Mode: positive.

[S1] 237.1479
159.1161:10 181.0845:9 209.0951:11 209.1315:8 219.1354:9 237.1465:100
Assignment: The ion is C14H21O3+. Retention time: 5.4 min.

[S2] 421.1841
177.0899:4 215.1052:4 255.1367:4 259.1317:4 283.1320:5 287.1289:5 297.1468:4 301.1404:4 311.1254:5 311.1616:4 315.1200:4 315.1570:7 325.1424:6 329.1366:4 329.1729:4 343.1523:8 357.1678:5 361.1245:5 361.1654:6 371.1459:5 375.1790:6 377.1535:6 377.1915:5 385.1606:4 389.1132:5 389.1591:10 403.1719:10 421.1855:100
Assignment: C22H29O8+; most likely C22H28O8 as [M+H]+. No structure assigned. Estimated probability 0.86. Retention time: 6.0 min.
Fragment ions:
- 177.0899 = C11H13O2+
- 215.1052 = C14H15O2+
- 255.1367 = C17H19O2+
- 259.1317 = C16H19O3+
- 283.1320 = C18H19O3+
- 297.1468 = C19H21O3+
- 311.1254 = C19H19O4+
- 311.1616 = C20H23O3+
- 315.1200 = C18H19O5+
- 315.1570 = C19H23O4+
- 325.1424 = C20H21O4+ loss of C2H8O4
- 329.1366 = C19H21O5+ loss of C3H8O3
- 329.1729 = C20H25O4+ loss of C2H4O4
- 343.1523 = C20H23O5+ loss of C2H6O3
- 357.1678 = C21H25O5+ loss of CH2O2 + H2O
- 371.1459 = C21H23O6+ loss of CH6O2
- 375.1790 = C21H27O6+ loss of CH2O2
- 403.1719 = C22H27O7+ loss of H2O
- 421.1855 = C22H29O8+ precursor

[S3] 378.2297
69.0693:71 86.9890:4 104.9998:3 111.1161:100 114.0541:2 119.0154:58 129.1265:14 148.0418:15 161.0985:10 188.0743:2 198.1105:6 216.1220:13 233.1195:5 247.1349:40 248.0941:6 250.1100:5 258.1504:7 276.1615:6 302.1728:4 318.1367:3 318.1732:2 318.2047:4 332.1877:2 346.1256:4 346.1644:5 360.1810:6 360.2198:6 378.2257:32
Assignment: Tentative composition C18H36NO5S+. Estimated probability 0.53. Retention time: 6.1 min.
Fragment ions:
- 69.0693 = C5H9+
- 86.9890 = C3H3OS+
- 111.1161 = C8H15+
- 119.0154 = C4H7O2S+
- 129.1265 = C8H17O+
- 148.0418 = C5H10NO2S+
- 161.0985 = C8H17OS+
- 198.1105 = C10H16NO3+
- 216.1220 = C10H18NO4+
- 233.1195 = C11H21O3S+
- 247.1349 = C12H23O3S+
- 248.0941 = C10H18NO4S+
- 250.1100 = C10H20NO4S+
- 258.1504 = C13H24NO2S+
- 276.1615 = C13H26NO3S+
- 378.2257 = C18H36NO5S+ precursor

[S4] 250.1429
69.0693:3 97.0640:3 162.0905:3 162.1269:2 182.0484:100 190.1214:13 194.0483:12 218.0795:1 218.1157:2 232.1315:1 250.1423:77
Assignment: The ion is C14H20NO3+. This scan alone may not settle the call. Retention time: 6.3 min.

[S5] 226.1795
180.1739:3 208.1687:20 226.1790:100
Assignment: C13H24NO2+; most likely C13H23NO2 as [M+H]+. No structure assigned. Estimated probability 0.82. Retention time: 6.6 min.
Fragment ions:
- 180.1739 = C12H22N+ loss of CH2O2
- 208.1687 = C13H22NO+ loss of H2O
- 226.1790 = C13H24NO2+ precursor

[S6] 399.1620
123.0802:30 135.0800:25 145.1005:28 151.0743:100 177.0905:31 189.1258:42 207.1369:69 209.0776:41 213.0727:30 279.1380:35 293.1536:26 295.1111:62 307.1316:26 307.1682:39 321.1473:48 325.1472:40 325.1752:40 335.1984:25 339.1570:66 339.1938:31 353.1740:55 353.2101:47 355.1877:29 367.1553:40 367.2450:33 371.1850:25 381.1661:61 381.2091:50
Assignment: The ion is C17H28NaO9+. This scan alone may not settle the call. Retention time: 6.6 min.

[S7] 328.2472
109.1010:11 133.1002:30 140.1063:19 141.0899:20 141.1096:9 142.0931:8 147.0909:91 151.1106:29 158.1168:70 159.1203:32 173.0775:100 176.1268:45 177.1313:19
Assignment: The ion is C18H34NO4+. Retention time: 6.7 min.

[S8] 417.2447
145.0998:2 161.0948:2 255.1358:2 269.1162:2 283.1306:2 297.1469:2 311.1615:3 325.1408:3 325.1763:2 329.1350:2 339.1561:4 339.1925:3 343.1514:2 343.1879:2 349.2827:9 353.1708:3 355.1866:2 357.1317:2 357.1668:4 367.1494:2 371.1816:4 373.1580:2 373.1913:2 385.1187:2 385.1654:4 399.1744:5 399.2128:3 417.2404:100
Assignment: By mass alone: 145.0998 C11H13+. Retention time: 6.7 min.

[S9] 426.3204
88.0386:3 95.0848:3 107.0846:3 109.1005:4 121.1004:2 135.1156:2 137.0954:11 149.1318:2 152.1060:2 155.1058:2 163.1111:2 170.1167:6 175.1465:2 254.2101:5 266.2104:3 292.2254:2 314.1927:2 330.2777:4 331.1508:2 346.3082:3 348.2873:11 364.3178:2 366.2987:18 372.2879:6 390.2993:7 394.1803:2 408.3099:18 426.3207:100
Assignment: C24H44NO5+; most likely C24H43NO5 as [M+H]+. No structure assigned. Estimated probability 0.74. Retention time: 6.7 min.
Fragment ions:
- 88.0386 = C3H6NO2+
- 95.0848 = C7H11+
- 107.0846 = C8H11+
- 109.1005 = C8H13+
- 121.1004 = C9H13+
- 135.1156 = C10H15+
- 137.0954 = C9H13O+
- 149.1318 = C11H17+
- 152.1060 = C9H14NO+
- 155.1058 = C9H15O2+
- 163.1111 = C11H15O+
- 170.1167 = C9H16NO2+
- 175.1465 = C13H19+
- 254.2101 = C15H28NO2+
- 266.2104 = C16H28NO2+
- 292.2254 = C18H30NO2+
- 330.2777 = C22H36NO+ loss of C2H8O4
- 346.3082 = C23H40NO+ loss of CH4O4
- 348.2873 = C22H38NO2+ loss of C2H6O3
- 364.3178 = C23H42NO2+ loss of CH2O3
- 366.2987 = C22H40NO3+ loss of C2H4O2
- 372.2879 = C24H38NO2+ loss of 3 H2O
- 426.3207 = C24H44NO5+ precursor

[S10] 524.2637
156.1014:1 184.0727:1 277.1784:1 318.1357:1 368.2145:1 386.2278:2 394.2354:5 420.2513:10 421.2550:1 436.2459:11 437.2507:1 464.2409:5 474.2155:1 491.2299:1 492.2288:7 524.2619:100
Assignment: Tentative composition C30H38NO7+. This scan alone may not settle the call. Estimated probability 0.69. Retention time: 6.8 min.
Fragment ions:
- 156.1014 = C8H14NO2+
- 277.1784 = C17H25O3+
- 394.2354 = C25H32NO3+
- 420.2513 = C27H34NO3+
- 436.2459 = C27H34NO4+ loss of C3H4O3
- 464.2409 = C28H34NO5+ loss of C2H4O2
- 524.2619 = C30H38NO7+ precursor

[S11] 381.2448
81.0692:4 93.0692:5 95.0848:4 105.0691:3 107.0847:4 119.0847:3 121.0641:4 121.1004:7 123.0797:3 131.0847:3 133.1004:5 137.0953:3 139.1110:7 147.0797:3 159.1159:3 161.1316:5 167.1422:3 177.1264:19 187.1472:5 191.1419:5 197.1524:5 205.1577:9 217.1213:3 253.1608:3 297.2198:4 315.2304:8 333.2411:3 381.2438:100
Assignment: Mass differences fit CH4S to 333.2411. Ranked ion formulas (unconfirmed): C22H37O3S+ 0.75. Assuming C22H37O3S+: peaks explained: 333.2411 C21H33O3+, 315.2304 C21H31O2+, 297.2198 C21H29O+, 253.1608 C15H25OS+, 217.1213 C14H17O2+, 205.1577 C14H21O+, 197.1524 C12H21O2+, 191.1419 C13H19O+, 187.1472 C14H19+, 177.1264 C12H17O+, 167.1422 C11H19O+, 161.1316 C12H17+, 159.1159 C12H15+, 147.0797 C10H11O+, 139.1110 C9H15O+, 137.0953 C9H13O+, 133.1004 C10H13+, 131.0847 C10H11+, 123.0797 C8H11O+, 121.1004 C9H13+, 121.0641 C8H9O+, 119.0847 C9H11+, 107.0847 C8H11+, 105.0691 C8H9+, 95.0848 C7H11+, 93.0692 C7H9+, 81.0692 C6H9+. Retention time: 6.9 min.

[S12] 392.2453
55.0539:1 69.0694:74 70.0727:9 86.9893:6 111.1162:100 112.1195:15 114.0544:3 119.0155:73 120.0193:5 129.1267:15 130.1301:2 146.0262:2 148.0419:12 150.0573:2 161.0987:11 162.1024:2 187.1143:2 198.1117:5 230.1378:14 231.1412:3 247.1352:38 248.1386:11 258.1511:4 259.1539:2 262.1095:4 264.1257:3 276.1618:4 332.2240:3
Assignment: Tentative composition C19H38NO5S+. Estimated probability 0.65. Retention time: 7.0 min.
Fragment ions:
- 69.0694 = C5H9+
- 86.9893 = C3H3OS+
- 111.1162 = C8H15+
- 119.0155 = C4H7O2S+
- 129.1267 = C8H17O+
- 148.0419 = C5H10NO2S+
- 161.0987 = C8H17OS+
- 198.1117 = C10H16NO3+
- 230.1378 = C11H20NO4+
- 247.1352 = C12H23O3S+
- 258.1511 = C13H24NO2S+
- 262.1095 = C11H20NO4S+
- 276.1618 = C13H26NO3S+

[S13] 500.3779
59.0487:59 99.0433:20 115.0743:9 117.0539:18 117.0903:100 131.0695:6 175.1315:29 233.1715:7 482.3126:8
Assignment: Likely PPG (8), CC(O)COC(C)COC(C)COC(C)COC(C)COC(C)COC(C)COC(C)CO (C24H50O9, [M+NH4]+). Class: Organooxygen compounds. Estimated probability 0.86. Retention time: 7.1 min.
Fragment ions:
- 59.0487 = C3H7O+
- 99.0433 = C5H7O2+
- 115.0743 = C6H11O2+
- 117.0539 = C5H9O3+
- 117.0903 = C6H13O2+
- 131.0695 = C6H11O3+
- 175.1315 = C9H19O3+
Structure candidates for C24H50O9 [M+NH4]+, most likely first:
- PPG (8), CC(O)COC(C)COC(C)COC(C)COC(C)COC(C)COC(C)COC(C)CO (86%)
- not listed (14%)

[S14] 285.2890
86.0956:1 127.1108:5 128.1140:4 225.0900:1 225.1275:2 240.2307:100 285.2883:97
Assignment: Tentatively N-[3-(Dimethylamino)propyl]dodecanamide, CCCCCCCCCCCC(=O)NCCCN(C)C or a related isomer (C17H36N2O, [M+H]+). Class: Fatty Acyls. Estimated probability 0.66. Retention time: 7.4 min.
Fragment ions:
- 127.1108 = C8H15O+
- 240.2307 = C15H30NO+ loss of C2H7N
- 285.2883 = C17H37N2O+ precursor
Structure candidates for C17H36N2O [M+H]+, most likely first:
- N-[3-(Dimethylamino)propyl]dodecanamide, CCCCCCCCCCCC(=O)NCCCN(C)C (66%)
- not listed (34%)

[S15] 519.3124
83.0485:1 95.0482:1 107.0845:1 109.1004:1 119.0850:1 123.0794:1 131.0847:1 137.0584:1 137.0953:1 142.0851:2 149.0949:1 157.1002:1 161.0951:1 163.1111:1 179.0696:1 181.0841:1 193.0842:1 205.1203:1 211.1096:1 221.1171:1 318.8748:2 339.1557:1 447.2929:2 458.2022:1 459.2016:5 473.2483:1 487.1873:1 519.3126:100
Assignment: C24H48NaO10+; most likely C24H48O10 as [M+Na]+. No structure assigned. Another ion of the same compound would help confirm this. Estimated probability 0.78. Retention time: 7.5 min.
Fragment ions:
- 83.0485 = C5H7O+
- 95.0482 = C6H7O+
- 107.0845 = C8H11+
- 109.1004 = C8H13+
- 119.0850 = C9H11+
- 123.0794 = C8H11O+
- 131.0847 = C10H11+
- 137.0584 = C8H9O2+
- 137.0953 = C9H13O+
- 149.0949 = C10H13O+
- 157.1002 = C12H13+
- 161.0951 = C11H13O+
- 163.1111 = C11H15O+
- 179.0696 = C10H11O3+
- 181.0841 = C10H13O3+
- 193.0842 = C11H13O3+
- 205.1203 = C13H17O2+
- 211.1096 = C15H15O+
- 447.2929 = C23H43O8+ loss of CH5NaO2
- 519.3126 = C24H48NaO10+ precursor

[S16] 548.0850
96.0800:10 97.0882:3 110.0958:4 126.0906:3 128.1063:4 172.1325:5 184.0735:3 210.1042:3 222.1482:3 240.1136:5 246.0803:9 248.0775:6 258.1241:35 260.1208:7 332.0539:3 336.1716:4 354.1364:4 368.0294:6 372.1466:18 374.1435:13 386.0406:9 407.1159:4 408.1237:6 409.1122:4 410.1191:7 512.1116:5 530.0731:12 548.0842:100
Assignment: Mass differences fit H2O to 530.0731. By mass alone: 172.1325 C9H18NO2+, 128.1063 C7H14NO+, 126.0906 C7H12NO+, 110.0958 C7H12N+, 96.0800 C6H10N+. Retention time: 7.5 min.

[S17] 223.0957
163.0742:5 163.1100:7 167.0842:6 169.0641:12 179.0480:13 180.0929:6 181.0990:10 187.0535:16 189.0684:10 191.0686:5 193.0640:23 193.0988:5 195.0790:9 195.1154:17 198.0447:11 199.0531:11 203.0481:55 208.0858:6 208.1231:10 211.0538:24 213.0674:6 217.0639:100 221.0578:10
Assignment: The ion is C12H15O4+. This scan alone may not settle the call. Retention time: 7.7 min.

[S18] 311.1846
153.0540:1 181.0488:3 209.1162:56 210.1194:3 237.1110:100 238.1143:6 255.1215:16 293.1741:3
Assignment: C17H27O5+; most likely C17H26O5 as [M+H]+. No structure assigned. Estimated probability 0.83. Retention time: 8.1 min.
Fragment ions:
- 209.1162 = C12H17O3+
- 237.1110 = C13H17O4+ loss of C4H10O
- 255.1215 = C13H19O5+ loss of C4H8

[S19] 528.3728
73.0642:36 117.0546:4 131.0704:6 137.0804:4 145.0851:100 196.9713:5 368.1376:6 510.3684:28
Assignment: C25H54NO10+; most likely C25H50O10 as [M+NH4]+. No structure assigned. This scan alone may not settle the call. Estimated probability 0.78. Retention time: 8.4 min.
Fragment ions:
- 73.0642 = C4H9O+
- 131.0704 = C6H11O3+
- 145.0851 = C7H13O3+

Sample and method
Source given for the study: environmental samples
Mass spectrometer: LTQ Orbitrap Elite
Material: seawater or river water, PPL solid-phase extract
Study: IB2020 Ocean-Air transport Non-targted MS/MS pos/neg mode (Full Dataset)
